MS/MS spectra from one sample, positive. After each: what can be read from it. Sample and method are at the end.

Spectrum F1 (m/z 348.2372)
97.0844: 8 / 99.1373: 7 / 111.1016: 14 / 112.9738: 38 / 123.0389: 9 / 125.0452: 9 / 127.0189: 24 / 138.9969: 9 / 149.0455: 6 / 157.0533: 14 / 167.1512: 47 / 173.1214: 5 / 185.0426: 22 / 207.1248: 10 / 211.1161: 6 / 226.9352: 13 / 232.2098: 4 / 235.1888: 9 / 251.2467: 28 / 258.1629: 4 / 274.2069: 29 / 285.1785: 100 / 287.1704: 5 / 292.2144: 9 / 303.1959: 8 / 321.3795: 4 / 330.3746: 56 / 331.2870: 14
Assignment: Tentative composition C17H34NO6+. A better scan would help confirm this. Much of the strong signal is not assigned to this ion. Retention time: 4.9 min.

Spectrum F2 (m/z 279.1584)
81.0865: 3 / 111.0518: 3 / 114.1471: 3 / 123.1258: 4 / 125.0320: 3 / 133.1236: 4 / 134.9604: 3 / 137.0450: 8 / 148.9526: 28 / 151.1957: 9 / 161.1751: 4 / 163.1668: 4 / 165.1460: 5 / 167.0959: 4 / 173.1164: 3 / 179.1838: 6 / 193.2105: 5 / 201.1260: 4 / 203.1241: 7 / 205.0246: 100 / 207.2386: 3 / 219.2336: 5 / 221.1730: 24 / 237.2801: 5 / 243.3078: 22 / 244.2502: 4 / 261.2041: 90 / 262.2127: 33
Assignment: The ion is C16H23O4+. A better scan would help confirm this. Much of the strong signal is not assigned to this ion. Retention time: 4.9 min.

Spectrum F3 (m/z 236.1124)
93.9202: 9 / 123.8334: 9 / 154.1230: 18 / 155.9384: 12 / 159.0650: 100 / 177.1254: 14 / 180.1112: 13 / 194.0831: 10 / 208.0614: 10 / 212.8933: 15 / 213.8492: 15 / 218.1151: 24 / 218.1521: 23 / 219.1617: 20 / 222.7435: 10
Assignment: Tentative composition C9H18NO6+. A better scan would help confirm this. Retention time: 4.9 min.

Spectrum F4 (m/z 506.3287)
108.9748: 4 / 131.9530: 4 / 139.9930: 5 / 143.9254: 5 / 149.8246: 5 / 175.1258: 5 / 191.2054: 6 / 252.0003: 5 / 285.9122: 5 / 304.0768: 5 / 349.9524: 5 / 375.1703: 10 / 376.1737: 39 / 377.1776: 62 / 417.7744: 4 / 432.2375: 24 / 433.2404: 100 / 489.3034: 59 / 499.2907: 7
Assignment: Losses from the precursor: NH3 to 489.3034. Tentative formulas, best first: C29H48NO4S+ 0.49. Retention time: 5.0 min.

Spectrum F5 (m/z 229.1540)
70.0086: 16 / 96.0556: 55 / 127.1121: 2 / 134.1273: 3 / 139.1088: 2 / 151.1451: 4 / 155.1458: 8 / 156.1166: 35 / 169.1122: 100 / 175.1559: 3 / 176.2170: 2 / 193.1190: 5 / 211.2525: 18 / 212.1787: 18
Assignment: The ion is C11H21N2O3+. A better scan would help confirm this. Much of the strong signal is not assigned to this ion. Retention time: 5.2 min.

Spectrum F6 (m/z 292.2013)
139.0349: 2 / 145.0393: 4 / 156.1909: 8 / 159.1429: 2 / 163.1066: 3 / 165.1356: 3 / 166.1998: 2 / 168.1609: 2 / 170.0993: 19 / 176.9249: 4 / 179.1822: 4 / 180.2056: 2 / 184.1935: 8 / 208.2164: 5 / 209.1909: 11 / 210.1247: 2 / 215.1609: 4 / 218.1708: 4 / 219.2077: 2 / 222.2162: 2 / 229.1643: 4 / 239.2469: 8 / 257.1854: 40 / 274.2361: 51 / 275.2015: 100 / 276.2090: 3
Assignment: Tentative composition C16H26N3O2+. A better scan would help confirm this. Retention time: 5.3 min.

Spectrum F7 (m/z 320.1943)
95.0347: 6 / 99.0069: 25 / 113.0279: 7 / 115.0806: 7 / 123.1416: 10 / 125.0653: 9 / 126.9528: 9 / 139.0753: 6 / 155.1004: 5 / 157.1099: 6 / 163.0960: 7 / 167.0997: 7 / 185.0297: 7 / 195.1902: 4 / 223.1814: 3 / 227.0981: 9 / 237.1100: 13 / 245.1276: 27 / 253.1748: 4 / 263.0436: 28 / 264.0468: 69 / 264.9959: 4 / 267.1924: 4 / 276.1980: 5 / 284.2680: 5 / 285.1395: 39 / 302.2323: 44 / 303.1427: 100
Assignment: By mass alone: 99.0069 C4H3O3+, 95.0347 C3H3N4+. Retention time: 5.3 min.

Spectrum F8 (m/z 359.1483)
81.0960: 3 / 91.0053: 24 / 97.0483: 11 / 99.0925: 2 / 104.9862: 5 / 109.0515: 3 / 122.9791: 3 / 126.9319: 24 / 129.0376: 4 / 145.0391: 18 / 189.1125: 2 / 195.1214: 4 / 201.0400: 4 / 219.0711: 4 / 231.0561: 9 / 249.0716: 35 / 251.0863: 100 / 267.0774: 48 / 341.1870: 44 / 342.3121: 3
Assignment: Tentative composition C20H23O6+. This ion alone may not settle the call. Much of the strong signal is not assigned to this ion. Retention time: 5.4 min.

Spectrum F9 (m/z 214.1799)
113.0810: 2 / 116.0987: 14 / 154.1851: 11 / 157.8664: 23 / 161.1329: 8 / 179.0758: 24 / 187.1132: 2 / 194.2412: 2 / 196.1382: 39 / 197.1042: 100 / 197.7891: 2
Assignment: Tentative composition C12H24NO2+. A better scan would help confirm this. Much of the strong signal is not assigned to this ion. Retention time: 5.7 min.

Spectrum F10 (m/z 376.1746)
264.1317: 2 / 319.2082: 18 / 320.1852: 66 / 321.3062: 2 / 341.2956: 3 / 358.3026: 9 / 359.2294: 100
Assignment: Tentative composition C20H26NO6+. A better scan would help confirm this. Much of the strong signal is not assigned to this ion. Retention time: 5.7 min.

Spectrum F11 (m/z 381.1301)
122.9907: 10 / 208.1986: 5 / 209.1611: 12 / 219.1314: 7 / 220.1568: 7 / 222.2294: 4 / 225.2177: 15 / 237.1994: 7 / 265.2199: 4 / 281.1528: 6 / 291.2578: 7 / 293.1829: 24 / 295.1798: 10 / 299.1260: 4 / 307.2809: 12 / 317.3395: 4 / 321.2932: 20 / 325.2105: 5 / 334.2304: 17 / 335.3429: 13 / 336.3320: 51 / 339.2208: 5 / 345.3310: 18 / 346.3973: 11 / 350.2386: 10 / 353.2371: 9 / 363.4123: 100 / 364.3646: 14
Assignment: Tentative composition C20H22NaO6+. Much of the strong signal is not assigned to this ion. Retention time: 5.7 min.

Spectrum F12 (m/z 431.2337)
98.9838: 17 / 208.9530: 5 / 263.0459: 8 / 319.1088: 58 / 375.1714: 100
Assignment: Losses from the precursor: C4H8 to 375.1714. Tentative formulas, best first: C25H36O4P+ 0.36. Retention time: 5.7 min.

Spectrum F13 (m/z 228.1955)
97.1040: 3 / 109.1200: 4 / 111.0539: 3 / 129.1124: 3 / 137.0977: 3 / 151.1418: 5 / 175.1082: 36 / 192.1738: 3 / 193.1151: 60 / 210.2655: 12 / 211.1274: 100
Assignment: Tentative composition C13H26NO2+. A better scan would help confirm this. Much of the strong signal is not assigned to this ion. Retention time: 5.8 min.

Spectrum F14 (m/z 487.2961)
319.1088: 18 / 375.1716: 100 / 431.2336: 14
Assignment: Tentatively CC(C)(C)c1cc2c(c(C(C)(C)C)c1)OP(=O)(O)Oc1c(cc(C(C)(C)C)cc1C(C)(C)C)C2 (C29H43O4P, [M+H]+). Likely class: Organic phosphoric acids and derivatives. Retention time: 5.8 min.
Peak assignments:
- 319.1088: C17H20O4P+
- 375.1716: C21H28O4P+
- 431.2336: C25H36O4P+ (C4H8 lost)
Candidates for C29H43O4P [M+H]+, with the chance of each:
- CC(C)(C)c1cc2c(c(C(C)(C)C)c1)OP(=O)(O)Oc1c(cc(C(C)(C)C)cc1C(C)(C)C)C2 (54%)
- CC(C)(C)c1ccc2c(C(C)(C)C)c1Cc1c(C(C)(C)C)ccc(c1C(C)(C)C)OP(=O)(O)O2 (4%)
- COP1(=O)Oc2c(cc(C(C)(C)C)cc2C(C)(C)C)-c2cc(C(C)(C)C)cc(C(C)(C)C)c2O1 (4%)
- CC(C)(C)c1cc2c(c(C(C)(C)C)c1)Cc1c(cc(C(C)(C)C)cc1C(C)(C)C)OP(=O)(O)O2 (4%)
- not listed (34%)

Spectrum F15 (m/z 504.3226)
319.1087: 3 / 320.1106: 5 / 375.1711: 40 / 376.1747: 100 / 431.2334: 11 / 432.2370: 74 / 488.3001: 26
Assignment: Tentative composition C29H47NO4P+. This ion alone may not settle the call. Much of the strong signal is not assigned to this ion. Retention time: 5.9 min.

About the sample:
Sample origin: Homo sapiens
Acquired on: LTQ Orbitrap Velos
Study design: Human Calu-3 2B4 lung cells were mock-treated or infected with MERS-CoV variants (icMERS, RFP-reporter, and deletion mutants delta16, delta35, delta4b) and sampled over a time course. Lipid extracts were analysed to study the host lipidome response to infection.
This injection: time: 12 hours; material: Calu-3 2B4 cells; method: lipidomics, positive mode; treatment: MERS-CoV delta4b mutant infection
Dataset: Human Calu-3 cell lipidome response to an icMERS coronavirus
